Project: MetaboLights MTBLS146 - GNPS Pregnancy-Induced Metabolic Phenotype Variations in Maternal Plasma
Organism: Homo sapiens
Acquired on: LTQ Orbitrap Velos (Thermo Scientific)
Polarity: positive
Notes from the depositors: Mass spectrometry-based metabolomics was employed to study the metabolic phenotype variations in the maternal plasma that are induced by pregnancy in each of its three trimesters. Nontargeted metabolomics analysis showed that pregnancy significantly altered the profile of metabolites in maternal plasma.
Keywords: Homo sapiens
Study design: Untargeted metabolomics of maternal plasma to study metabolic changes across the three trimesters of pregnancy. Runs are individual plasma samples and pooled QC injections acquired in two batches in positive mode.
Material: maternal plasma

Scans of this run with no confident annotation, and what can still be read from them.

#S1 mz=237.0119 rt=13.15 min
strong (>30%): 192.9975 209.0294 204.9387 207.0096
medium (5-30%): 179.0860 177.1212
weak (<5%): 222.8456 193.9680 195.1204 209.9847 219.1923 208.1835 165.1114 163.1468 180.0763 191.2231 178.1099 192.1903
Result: Reads as inorganic or metal-containing ion. This scan alone may not settle the call.

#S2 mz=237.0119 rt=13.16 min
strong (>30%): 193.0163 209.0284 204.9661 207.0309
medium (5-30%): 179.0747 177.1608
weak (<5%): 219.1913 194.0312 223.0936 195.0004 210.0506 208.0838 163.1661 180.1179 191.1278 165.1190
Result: Reads as inorganic or metal-containing ion. This scan alone may not settle the call.

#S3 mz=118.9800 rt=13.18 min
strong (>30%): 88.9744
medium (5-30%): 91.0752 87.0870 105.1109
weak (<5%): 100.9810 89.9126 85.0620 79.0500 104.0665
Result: Reads as inorganic or metal-containing ion. This scan alone may not settle the call.
